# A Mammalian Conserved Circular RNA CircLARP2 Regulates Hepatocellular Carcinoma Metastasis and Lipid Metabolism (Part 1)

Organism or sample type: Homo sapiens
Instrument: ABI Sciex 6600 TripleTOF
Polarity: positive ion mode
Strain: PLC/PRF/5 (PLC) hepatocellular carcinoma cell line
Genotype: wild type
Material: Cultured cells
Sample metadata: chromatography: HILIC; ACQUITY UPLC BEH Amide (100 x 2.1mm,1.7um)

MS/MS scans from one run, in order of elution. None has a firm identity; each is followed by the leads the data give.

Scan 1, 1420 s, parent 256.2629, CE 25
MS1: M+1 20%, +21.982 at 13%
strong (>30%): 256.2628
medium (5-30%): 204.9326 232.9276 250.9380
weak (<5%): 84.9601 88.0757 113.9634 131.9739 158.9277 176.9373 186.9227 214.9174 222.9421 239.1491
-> Ion formula C16H34NO+; adduct and structure open. This ion alone may not settle the call.

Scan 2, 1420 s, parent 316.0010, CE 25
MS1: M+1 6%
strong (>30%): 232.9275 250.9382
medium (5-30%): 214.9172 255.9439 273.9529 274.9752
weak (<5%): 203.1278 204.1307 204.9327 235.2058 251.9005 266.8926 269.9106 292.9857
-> Likely inorganic or metal-containing ion. Confidence 0.80.

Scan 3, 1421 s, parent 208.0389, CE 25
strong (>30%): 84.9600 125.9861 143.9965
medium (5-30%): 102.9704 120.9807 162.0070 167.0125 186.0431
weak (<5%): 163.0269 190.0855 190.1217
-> Reads as calcium adduct ion (CaC7H10N3O2+). Confidence 0.60.

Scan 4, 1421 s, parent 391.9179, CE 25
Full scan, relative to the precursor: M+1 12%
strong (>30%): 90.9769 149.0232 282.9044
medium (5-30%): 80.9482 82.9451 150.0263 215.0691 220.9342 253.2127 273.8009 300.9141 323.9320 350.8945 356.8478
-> Likely inorganic or metal-containing ion. Confidence 0.80.

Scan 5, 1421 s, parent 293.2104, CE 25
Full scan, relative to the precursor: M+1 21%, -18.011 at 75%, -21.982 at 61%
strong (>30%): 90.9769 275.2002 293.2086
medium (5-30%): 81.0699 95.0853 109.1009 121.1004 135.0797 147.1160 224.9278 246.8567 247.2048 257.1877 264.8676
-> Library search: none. Formula: undetermined. Neutral losses: H2O to 275.2002, CH2O2 to 247.2048. Small ions: 109.1009 C8H13+, 95.0853 C7H11+, 81.0699 C6H9+.

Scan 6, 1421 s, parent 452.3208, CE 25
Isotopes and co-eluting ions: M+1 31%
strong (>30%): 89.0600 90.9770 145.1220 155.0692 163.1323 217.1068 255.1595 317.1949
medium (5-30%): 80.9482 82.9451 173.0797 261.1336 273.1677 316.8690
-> Likely Bis[2-(2-butoxyethoxy)ethyl] hexandioate, CCCCOCCOCCOC(=O)CCCCC(=O)OCCOCCOCCCC or a close isomer (C22H42O8, [M+NH4]+).

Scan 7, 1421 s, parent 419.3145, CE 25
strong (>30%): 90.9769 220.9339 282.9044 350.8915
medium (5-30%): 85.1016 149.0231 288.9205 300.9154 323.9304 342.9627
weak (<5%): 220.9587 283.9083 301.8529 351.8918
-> Ion formula C26H43O4+; adduct and structure open. Some main peaks are unassigned, so the spectrum may be mixed. The spectrum may be mixed.

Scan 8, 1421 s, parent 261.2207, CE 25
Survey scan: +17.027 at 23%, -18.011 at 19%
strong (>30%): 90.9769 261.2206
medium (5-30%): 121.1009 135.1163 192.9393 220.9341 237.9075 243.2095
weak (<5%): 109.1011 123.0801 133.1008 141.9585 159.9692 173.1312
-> Best ion formula, uncertain: C18H29O+. Possibly formed in the source. Some main peaks are unassigned, so the spectrum may be mixed.

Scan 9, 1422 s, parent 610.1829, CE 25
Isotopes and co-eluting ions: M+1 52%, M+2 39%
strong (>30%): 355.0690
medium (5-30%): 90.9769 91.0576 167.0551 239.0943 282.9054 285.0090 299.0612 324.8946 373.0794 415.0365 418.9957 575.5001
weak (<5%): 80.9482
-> Likely siloxane background ion. Confidence 0.95.

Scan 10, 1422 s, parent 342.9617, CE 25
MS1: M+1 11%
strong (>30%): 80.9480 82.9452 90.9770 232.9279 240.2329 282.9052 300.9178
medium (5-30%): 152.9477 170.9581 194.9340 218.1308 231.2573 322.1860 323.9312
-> Likely inorganic or metal-containing ion. Confidence 0.80.

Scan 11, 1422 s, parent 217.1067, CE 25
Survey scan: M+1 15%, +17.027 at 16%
strong (>30%): 155.0699 [C8H11O3+ (loss of C2H6O2)] 173.0805 [C8H13O4+ (loss of C2H4O)] 217.1058 [C10H17O5+ (precursor)]
medium (5-30%): 80.9482 89.0599 [C4H9O2+ (loss of C6H8O3)] 90.9769 111.0441 [C6H7O2+ (loss of C4H10O3)] 129.0546 [C6H9O3+ (loss of C4H8O2)] 133.1008 147.1165 199.0956
weak (<5%): 83.0858 [C6H11+ (loss of C4H6O5)] 143.0701 [C7H11O3+ (loss of C3H6O2)] 161.1317
-> C10H17O5+; most likely C10H16O5 as [M+H]+. No structure assigned. Confidence 0.79.
Ranked candidates: 0.29 Lactone G (AA-DEG), O=C1CCCCC(=O)OCCOCCO1 as [M+H]+; 0.05 bis(2-hydroxyethyl) hexanedioate, O=C(CCCCC(=O)OCCO)OCCO as [M+H-H2O]+; 0.66 other

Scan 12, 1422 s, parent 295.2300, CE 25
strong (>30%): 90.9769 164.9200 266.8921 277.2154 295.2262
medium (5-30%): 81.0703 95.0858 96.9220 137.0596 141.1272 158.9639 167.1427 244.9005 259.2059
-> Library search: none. Formula: undetermined. Small ions: 95.0858 C7H11+, 81.0703 C6H9+.

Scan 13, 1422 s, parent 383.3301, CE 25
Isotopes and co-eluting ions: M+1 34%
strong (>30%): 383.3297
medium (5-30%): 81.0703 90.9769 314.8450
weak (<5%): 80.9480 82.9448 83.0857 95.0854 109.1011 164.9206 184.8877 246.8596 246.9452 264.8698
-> Best ion formula, uncertain: C27H43O+. The call may need more than this one scan.

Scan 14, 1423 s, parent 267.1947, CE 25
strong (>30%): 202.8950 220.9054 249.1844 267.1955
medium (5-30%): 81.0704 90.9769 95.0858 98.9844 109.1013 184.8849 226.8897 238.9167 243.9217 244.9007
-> Best ion formula, uncertain: C16H27O3+. This scan alone may not settle the call. Some main peaks are unassigned, so the spectrum may be mixed. The spectrum may be mixed.

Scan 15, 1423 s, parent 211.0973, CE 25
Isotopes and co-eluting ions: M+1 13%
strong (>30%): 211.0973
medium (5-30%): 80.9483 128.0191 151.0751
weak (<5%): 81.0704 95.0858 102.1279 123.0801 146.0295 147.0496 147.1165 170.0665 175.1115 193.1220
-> Best ion formula, uncertain: C11H15O4+.

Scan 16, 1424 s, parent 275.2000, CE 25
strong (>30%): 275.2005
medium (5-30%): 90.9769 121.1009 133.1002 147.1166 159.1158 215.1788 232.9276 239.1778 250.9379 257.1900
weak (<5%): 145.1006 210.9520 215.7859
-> Ion formula C18H27O2+; adduct and structure open. The spectrum may be mixed.

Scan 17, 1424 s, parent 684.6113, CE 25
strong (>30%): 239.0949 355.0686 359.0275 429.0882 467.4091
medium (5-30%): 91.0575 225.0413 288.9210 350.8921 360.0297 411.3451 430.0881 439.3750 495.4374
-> Likely siloxane background ion. Confidence 0.95. The spectrum may be mixed.

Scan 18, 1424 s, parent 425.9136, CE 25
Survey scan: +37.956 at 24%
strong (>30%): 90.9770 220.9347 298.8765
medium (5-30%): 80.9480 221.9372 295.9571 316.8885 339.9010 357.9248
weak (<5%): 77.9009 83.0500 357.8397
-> Likely inorganic or metal-containing ion. Confidence 0.80.

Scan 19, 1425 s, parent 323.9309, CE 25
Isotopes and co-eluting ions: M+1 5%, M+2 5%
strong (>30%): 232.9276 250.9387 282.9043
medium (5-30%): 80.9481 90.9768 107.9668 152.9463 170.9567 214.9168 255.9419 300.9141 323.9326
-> Likely inorganic or metal-containing ion. Confidence 0.80.

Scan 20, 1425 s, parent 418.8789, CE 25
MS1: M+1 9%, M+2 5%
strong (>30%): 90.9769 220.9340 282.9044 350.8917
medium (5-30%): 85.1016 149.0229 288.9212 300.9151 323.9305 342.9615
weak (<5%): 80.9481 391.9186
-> Likely inorganic or metal-containing ion. Confidence 0.80.

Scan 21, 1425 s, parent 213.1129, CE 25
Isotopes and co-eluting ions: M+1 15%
strong (>30%): 197.0944 [C12H11N3+•] 213.1127 [C12H13N4+ (precursor)]
medium (5-30%): 88.0760 196.0865 [C12H10N3+ (loss of NH3)]
weak (<5%): 82.9455 83.0865 85.0657 111.0809 149.1328 153.0910 177.0908 177.1271 195.1017 195.1370
-> C12H13N4+; most likely C12H12N4 as [M+H]+. No structure assigned. Confidence 0.86.
Ranked candidates for C12H12N4 [M+H]+: 0.12 carbazole-3,6,9-triamine, Nc1ccc2c(c1)c1cc(N)ccc1n2N; 0.10 carbazole-2,7,9-triamine, Nc1ccc2c3ccc(N)cc3n(N)c2c1; 0.05 5,10-dihydrophenazine-2,8-diamine, Nc1ccc2c(c1)Nc1cc(N)ccc1N2; 0.05 biphenylene-2,3,6,7-tetramine, Nc1cc2c(cc1N)-c1cc(N)c(N)cc1-2; 0.68 other

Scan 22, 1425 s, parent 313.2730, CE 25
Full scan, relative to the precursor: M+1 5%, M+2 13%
strong (>30%): 313.2729 [C19H37O3+ (precursor)]
medium (5-30%): 81.0703 [C6H9+] 83.0860 [C6H11+] 85.1015 [C6H13+] 90.9769 95.0857 [C7H11+] 97.1015 [C7H13+] 109.1010 [C8H13+] 248.9001 257.2470 [C16H33O2+ (loss of C3H4O)] 266.9116 271.2253
weak (<5%): 123.1168 [C9H15+ (loss of C10H22O3)] 164.9196
-> A weak lead: MG 16:0, C19H38O4, [M+H-H2O]+. Confidence 0.70.

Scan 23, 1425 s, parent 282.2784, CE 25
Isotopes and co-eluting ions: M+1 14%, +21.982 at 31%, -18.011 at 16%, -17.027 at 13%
strong (>30%): 282.2782 [C18H36NO+ (precursor)]
medium (5-30%): 83.0856 [C6H11+ (loss of C12H25NO)] 90.9770 95.0855 [C7H11+ (loss of C11H25NO)] 97.1012 [C7H13+ (loss of C11H23NO)] 247.2414 [C18H31+ (loss of H2O + NH3)] 265.2523 [C18H33O+ (loss of NH3)]
weak (<5%): 89.0599 114.0910 [C6H12NO+ (loss of C12H24)] 121.1010 [C9H13+ (loss of C9H23NO)] 135.1165 [C10H15+ (loss of C8H21NO)] 232.9271 235.9617 247.1683
-> Ion formula C18H36NO+; adduct and structure open. Confidence 0.99.

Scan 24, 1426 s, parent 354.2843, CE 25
strong (>30%): 103.0755 [C5H11O2+]
medium (5-30%): 87.0444 [C4H7O2+] 90.9769 175.1321 [C9H19O3+ (loss of C8H21NO3)] 285.0086
weak (<5%): 80.9483 91.0575 101.0962 119.0704 163.1325 [C8H19O3+ (loss of C9H21NO3)] 164.9205 224.9552 286.9008 308.9000
-> Best ion formula, uncertain: C17H40NO6+. Confidence 0.67.
Ranked candidates for C17H36O6 [M+NH4]+: 0.34 CCCCOCCOCCOCOCCOCCOCCCC; 0.66 other

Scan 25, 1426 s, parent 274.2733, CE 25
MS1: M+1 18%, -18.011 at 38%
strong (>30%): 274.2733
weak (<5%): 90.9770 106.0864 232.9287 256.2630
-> Ion formula C16H36NO2+; adduct and structure open.

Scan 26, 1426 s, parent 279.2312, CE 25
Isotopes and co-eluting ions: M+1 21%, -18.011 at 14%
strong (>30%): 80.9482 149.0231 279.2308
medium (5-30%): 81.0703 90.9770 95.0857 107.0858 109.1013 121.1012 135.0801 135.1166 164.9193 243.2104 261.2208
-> Ion formula C18H31O2+; adduct and structure open.

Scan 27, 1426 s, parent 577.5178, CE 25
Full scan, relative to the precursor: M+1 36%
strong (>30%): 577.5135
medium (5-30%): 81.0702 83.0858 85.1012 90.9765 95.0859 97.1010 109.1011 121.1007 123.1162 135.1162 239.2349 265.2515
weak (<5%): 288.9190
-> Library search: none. Formula candidates: C37H69O4+ (44% of fragment height). Assuming C37H69O4+: peaks explained: 135.1162 C10H15+, 123.1162 C9H15+, 121.1007 C9H13+, 109.1011 C8H13+, 97.1010 C7H13+, 95.0859 C7H11+, 85.1012 C6H13+, 83.0858 C6H11+, 81.0702 C6H9+.

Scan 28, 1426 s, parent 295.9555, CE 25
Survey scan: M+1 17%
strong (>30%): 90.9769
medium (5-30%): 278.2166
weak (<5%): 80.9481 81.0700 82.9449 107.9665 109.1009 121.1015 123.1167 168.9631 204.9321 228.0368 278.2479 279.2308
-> Likely inorganic or metal-containing ion. Confidence 0.80.

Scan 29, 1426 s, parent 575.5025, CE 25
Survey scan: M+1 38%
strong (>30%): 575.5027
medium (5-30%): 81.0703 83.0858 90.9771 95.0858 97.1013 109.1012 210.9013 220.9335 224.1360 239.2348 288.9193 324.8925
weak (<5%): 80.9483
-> Best ion formula, uncertain: C37H67O4+.
